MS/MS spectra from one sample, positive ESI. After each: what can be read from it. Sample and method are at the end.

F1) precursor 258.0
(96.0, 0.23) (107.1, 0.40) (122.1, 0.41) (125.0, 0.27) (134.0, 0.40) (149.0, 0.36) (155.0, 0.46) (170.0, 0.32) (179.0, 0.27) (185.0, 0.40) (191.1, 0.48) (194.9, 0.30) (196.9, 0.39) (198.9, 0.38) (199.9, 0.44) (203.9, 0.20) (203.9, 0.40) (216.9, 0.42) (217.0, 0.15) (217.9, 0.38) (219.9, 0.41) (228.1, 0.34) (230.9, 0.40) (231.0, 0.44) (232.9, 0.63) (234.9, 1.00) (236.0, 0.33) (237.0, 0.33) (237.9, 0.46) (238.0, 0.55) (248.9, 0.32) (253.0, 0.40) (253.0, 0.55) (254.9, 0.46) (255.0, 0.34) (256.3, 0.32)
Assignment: Reads as inorganic or metal-containing ion. Elutes at 3.9 min.

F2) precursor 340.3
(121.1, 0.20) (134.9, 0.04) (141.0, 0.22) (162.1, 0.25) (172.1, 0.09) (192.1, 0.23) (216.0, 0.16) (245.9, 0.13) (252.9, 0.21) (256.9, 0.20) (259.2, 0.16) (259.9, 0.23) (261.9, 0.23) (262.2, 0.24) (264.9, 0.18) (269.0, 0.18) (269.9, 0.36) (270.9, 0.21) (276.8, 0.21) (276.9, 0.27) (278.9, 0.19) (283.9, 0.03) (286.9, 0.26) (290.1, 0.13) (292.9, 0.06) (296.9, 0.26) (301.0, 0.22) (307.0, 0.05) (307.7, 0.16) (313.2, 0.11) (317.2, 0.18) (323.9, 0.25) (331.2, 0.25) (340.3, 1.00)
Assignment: Best ion formula, uncertain: C18H39NNaO3+. This ion alone may not settle the call. Elutes at 4.0 min.

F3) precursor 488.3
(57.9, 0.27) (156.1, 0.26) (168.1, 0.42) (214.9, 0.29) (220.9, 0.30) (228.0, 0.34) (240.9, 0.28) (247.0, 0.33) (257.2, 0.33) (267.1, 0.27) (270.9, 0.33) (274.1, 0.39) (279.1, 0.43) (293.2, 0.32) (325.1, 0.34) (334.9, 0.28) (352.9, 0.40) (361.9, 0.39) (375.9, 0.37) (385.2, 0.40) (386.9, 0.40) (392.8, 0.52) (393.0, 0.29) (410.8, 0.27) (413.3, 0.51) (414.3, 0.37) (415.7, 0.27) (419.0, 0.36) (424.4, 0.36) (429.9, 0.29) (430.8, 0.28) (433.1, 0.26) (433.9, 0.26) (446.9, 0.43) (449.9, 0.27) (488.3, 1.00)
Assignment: Best ion formula, uncertain: C26H43NNaO6+. This ion alone may not settle the call. Elutes at 4.0 min.

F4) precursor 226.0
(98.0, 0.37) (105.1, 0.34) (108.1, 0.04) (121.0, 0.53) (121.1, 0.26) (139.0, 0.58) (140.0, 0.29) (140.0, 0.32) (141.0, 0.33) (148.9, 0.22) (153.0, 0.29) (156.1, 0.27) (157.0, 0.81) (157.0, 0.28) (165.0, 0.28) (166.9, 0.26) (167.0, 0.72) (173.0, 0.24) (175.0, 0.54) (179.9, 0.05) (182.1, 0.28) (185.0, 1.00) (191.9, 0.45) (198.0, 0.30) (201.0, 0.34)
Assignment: Reads as inorganic or metal-containing ion. Elutes at 4.2 min.

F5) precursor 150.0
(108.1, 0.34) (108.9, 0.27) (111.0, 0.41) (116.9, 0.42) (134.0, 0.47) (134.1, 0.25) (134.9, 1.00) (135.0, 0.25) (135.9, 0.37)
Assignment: Reads as inorganic or metal-containing ion. Elutes at 4.2 min.

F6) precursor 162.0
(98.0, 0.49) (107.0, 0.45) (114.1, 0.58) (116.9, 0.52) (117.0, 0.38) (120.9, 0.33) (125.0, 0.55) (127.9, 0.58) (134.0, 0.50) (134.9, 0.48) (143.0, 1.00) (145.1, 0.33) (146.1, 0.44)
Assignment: Reads as inorganic or metal-containing ion. Elutes at 4.3 min.

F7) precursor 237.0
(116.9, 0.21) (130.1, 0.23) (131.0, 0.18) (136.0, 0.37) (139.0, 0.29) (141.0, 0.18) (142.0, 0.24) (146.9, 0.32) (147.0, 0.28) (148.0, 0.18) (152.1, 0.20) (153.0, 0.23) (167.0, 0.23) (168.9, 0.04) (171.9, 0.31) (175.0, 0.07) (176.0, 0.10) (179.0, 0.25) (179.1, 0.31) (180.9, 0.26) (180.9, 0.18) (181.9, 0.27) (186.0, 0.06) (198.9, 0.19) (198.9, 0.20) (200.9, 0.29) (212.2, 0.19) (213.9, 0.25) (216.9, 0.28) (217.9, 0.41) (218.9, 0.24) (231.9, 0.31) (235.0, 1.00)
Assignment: Reads as inorganic or metal-containing ion. Elutes at 4.3 min.

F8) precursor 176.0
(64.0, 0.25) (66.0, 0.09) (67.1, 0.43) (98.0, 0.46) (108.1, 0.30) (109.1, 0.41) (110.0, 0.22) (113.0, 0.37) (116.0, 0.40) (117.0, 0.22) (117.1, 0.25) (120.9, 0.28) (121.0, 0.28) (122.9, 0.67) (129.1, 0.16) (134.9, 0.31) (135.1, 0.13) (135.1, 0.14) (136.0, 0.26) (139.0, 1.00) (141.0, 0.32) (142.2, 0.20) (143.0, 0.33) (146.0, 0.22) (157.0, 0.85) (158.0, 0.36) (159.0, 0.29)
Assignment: Reads as inorganic or metal-containing ion. Elutes at 4.3 min.

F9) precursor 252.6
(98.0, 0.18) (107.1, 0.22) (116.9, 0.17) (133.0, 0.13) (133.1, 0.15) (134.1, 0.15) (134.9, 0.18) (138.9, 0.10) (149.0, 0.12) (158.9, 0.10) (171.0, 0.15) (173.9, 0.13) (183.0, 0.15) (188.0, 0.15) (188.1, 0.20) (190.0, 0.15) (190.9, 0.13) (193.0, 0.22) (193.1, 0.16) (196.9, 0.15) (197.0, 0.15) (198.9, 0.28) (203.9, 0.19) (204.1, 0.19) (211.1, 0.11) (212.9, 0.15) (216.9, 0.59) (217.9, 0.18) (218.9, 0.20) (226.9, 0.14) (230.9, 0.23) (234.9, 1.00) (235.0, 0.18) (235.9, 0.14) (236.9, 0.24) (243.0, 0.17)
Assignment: Reads as inorganic or metal-containing ion. Elutes at 4.5 min.

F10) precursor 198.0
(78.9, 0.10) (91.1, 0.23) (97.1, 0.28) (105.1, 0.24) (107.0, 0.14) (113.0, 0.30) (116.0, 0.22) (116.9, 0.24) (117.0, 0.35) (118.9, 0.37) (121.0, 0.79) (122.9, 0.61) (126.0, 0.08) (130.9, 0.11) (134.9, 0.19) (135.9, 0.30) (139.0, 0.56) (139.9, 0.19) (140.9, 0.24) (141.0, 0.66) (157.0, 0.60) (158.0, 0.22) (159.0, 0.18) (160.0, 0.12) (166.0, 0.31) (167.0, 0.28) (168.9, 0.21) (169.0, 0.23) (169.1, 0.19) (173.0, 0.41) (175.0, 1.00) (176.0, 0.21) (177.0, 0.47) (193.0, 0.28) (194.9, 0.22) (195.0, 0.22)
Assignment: Reads as inorganic or metal-containing ion. Elutes at 4.5 min.

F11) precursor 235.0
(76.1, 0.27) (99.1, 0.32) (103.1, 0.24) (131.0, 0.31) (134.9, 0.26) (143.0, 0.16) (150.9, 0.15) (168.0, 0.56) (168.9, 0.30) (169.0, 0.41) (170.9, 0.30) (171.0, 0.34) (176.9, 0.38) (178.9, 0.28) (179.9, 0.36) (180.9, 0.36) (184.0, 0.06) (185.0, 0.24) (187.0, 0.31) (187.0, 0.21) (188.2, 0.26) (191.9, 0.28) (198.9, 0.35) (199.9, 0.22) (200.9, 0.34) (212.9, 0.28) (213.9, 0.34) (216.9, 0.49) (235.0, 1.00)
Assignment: Reads as inorganic or metal-containing ion. Elutes at 4.6 min.

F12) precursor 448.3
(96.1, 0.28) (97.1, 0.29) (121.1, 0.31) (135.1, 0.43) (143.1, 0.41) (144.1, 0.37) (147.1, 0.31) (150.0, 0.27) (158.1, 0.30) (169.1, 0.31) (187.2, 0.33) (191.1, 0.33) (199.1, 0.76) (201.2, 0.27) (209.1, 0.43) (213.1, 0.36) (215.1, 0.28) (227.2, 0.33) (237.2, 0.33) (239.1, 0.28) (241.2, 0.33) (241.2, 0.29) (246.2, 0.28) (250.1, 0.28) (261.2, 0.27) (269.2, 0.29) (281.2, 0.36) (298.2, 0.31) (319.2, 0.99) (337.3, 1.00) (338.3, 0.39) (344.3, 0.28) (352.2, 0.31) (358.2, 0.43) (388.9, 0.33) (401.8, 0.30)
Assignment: Likely glycocholic acid, CC(CCC(=O)NCC(=O)O)C1CCC2C3C(O)CC4CC(O)CCC4(C)C3CC(O)C12C or a close isomer (C26H43NO6, [M+H-H2O]+). Elutes at 4.7 min.

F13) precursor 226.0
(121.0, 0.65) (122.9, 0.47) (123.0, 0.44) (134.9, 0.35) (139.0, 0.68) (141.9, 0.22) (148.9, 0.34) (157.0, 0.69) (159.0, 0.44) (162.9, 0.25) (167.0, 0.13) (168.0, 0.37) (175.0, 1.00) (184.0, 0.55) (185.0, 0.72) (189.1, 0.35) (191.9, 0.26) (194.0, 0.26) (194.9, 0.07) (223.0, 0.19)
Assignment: Reads as inorganic or metal-containing ion. Elutes at 4.9 min.

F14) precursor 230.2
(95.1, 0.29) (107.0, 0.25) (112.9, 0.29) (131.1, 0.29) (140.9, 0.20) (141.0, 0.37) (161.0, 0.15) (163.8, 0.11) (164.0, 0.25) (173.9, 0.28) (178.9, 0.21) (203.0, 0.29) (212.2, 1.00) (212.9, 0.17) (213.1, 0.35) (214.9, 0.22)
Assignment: Best ion formula, uncertain: C14H32NO+. A better scan would help confirm this. Elutes at 5.1 min.

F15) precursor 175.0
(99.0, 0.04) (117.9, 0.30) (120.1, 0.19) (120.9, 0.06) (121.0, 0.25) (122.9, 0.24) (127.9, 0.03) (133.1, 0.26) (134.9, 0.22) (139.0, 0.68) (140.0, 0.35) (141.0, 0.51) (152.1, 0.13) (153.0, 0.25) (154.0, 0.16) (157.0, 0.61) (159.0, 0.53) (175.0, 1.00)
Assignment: Reads as inorganic or metal-containing ion. Elutes at 5.3 min.

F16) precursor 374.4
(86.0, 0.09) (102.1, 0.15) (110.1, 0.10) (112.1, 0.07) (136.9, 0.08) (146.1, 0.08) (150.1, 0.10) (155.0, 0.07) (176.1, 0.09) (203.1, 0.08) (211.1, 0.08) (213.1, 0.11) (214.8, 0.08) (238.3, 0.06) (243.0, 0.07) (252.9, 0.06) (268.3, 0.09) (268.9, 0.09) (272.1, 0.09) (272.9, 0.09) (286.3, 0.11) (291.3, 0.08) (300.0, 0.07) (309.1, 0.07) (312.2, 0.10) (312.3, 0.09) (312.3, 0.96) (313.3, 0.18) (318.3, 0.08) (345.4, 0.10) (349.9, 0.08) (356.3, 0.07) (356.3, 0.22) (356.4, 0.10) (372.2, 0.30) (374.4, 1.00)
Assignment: Best ion formula, uncertain: C22H48NO3+. Elutes at 5.6 min.

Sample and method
Study organism: Bryozoan and Tunicates
Mass spectrometer: maXis
Study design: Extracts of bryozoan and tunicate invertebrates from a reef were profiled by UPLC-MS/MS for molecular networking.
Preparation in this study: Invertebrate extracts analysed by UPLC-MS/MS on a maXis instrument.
Sample: material: invertebrate extract (bryozoan or tunicate); method: UPLC-MS/MS, maXis
Dataset: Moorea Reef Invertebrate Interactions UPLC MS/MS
